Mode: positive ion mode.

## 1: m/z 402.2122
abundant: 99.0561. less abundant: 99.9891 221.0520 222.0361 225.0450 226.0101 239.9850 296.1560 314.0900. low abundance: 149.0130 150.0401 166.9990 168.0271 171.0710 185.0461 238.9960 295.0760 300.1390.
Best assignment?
Likely siloxane background ion. This scan alone may not settle the call. Confidence 0.93. Retention time: 123 s.

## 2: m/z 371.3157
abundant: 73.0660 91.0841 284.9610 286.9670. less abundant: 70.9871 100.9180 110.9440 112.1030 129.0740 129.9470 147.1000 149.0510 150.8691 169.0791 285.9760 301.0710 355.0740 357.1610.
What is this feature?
Tentative composition C22H43O4+. Another ion of the same compound would help confirm this. Some main peaks are unassigned, so the spectrum may be mixed. Retention time: 124 s.

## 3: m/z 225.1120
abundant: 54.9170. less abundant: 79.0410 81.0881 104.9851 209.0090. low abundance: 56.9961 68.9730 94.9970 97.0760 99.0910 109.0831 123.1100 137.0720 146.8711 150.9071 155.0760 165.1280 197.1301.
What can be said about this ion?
Ion formula C12H17O4+; adduct and structure open. This scan alone may not settle the call. Retention time: 126 s.

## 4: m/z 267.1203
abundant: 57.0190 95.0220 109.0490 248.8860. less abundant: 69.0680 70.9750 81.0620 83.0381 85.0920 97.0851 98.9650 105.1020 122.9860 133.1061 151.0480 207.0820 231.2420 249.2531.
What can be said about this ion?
No annotation. Retention time: 125 s.

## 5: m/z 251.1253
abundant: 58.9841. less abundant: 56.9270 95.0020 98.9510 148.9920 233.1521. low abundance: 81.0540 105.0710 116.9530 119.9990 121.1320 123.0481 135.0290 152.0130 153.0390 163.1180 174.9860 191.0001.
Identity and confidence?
Tentative composition C12H20NaO4+. Another ion of the same compound would help confirm this. Some main peaks are unassigned, so the spectrum may be mixed. Retention time: 125 s.

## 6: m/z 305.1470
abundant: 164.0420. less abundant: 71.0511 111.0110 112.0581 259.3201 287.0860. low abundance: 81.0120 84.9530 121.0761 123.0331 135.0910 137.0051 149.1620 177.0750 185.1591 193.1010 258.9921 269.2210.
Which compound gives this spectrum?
Tentative composition C14H22N2NaO4+. Another ion of the same compound would help confirm this. Some main peaks are unassigned, so the spectrum may be mixed. Retention time: 125 s.

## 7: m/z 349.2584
abundant: 147.0640 [C6H11O4+] 228.9270. less abundant: 56.9820 149.0610. low abundance: 70.9591 85.0520 98.9980 100.1201 107.0841 109.1470 119.0250 141.1501 175.1960 255.0670 270.9311 289.1610 303.2600 331.1790.
Annotation?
Tentative composition C18H37O6+. Confidence 0.66. Retention time: 125 s.

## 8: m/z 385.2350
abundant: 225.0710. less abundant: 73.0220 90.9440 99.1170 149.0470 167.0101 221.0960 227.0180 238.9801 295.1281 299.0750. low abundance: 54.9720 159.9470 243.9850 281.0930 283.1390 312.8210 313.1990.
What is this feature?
Ion formula C22H34NaO4+; adduct and structure open. Another ion of the same compound would help confirm this. Some main peaks are unassigned, so the spectrum may be mixed. Retention time: 127 s.

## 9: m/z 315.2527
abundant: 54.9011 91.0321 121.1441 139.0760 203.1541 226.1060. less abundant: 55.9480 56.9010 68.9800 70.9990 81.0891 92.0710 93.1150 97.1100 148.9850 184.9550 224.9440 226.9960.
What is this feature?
No annotation. Retention time: 127 s.

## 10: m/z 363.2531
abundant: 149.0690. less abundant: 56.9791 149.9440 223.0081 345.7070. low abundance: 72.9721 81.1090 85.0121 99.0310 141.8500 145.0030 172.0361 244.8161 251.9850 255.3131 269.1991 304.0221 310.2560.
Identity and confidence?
Ion formula C22H35O4+; adduct and structure open. This scan alone may not settle the call. Some main peaks are unassigned, so the spectrum may be mixed. Retention time: 124 s.

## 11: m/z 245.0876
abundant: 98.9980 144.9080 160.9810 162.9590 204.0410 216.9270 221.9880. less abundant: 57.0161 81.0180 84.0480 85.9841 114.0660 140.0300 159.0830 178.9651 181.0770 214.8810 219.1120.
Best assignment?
Not annotated. Retention time: 124 s.

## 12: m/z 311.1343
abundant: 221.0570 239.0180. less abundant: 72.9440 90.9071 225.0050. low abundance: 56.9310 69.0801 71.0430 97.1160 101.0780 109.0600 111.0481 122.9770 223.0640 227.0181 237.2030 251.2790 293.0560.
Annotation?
Likely siloxane background ion. This scan alone may not settle the call. Confidence 0.93. Retention time: 127 s.

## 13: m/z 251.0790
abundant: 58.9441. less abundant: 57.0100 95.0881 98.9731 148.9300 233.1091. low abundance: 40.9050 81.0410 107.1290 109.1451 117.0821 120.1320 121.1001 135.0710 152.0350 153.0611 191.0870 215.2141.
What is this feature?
Tentative composition C13H12N2NaO2+. Another ion of the same compound would help confirm this. Some main peaks are unassigned, so the spectrum may be mixed. Retention time: 127 s.

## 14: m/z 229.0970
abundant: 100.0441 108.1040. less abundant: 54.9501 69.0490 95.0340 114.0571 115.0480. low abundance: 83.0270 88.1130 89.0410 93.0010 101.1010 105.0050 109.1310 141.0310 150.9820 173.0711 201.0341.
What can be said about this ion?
Tentative composition C13H13N2O2+. This scan alone may not settle the call. Some main peaks are unassigned, so the spectrum may be mixed. Retention time: 126 s.

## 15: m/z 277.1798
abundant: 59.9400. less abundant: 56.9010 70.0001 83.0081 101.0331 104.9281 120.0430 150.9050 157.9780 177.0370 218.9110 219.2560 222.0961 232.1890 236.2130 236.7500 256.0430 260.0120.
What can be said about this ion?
Tentative composition C17H25O3+. Some main peaks are unassigned, so the spectrum may be mixed. Retention time: 124 s.

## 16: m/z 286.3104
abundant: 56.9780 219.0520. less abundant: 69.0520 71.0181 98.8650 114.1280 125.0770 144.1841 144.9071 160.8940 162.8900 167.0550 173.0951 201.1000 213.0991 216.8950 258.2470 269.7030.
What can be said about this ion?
Tentative composition C18H40NO+. Some main peaks are unassigned, so the spectrum may be mixed. Retention time: 126 s.

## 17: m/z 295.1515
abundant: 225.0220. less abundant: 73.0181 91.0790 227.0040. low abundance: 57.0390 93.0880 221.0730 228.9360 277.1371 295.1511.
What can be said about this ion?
Tentative composition C14H24NaO5+. Another ion of the same compound would help confirm this. Some main peaks are unassigned, so the spectrum may be mixed. Retention time: 124 s.

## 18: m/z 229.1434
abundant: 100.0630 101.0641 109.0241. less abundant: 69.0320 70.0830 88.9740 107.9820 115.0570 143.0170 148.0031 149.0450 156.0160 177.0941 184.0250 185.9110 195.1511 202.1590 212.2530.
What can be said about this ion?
Tentative composition C12H21O4+. Another ion of the same compound would help confirm this. Some main peaks are unassigned, so the spectrum may be mixed. Retention time: 124 s.

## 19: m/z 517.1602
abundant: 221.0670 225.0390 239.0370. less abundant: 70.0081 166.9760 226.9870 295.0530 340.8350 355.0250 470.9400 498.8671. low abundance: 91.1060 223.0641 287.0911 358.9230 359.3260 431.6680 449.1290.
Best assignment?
Formula candidates: C20H29N4O10S+ (score 0.09, explains 61%). Retention time: 124 s.

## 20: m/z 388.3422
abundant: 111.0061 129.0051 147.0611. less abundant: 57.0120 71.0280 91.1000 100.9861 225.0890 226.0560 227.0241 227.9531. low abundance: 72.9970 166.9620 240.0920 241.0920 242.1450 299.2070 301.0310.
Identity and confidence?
Tentative composition C22H46NO4+. Some main peaks are unassigned, so the spectrum may be mixed. Retention time: 126 s.

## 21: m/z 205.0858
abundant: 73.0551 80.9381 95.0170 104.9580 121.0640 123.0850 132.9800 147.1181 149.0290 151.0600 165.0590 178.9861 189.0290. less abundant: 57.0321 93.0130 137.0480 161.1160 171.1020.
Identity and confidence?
Tentative composition C12H13O3+. Some main peaks are unassigned, so the spectrum may be mixed. Retention time: 128 s.

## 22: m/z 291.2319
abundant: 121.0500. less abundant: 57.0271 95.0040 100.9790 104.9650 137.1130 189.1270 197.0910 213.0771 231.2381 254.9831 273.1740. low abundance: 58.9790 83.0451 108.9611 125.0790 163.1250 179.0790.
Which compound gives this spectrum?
Tentative composition C19H31O2+. This scan alone may not settle the call. Some main peaks are unassigned, so the spectrum may be mixed. Retention time: 124 s.

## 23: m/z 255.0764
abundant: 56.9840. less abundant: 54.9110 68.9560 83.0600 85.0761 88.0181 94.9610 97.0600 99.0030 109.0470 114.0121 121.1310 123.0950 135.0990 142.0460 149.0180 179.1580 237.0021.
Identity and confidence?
No confident match or formula. Retention time: 124 s.

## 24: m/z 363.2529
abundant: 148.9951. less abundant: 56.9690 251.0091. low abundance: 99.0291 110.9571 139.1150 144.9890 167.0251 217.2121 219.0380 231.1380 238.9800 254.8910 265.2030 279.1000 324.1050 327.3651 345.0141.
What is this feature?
Tentative composition C22H35O4+. Some main peaks are unassigned, so the spectrum may be mixed. Retention time: 122 s.

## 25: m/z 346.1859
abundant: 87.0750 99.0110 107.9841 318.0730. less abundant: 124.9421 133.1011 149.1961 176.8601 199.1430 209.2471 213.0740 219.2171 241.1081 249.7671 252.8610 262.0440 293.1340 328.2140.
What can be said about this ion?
Unassigned. Retention time: 125 s.

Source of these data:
Sample origin: Homo sapiens
Instrument: Orbitrap Eclipse
Study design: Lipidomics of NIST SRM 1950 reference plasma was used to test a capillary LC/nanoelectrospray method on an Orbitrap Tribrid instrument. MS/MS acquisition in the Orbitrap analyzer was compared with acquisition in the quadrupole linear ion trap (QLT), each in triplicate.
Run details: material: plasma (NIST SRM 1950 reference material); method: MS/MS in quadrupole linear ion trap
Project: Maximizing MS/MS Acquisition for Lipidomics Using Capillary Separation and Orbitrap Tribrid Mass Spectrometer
Keywords: lipidomics, nanoLC, tribrid instrument
Accession: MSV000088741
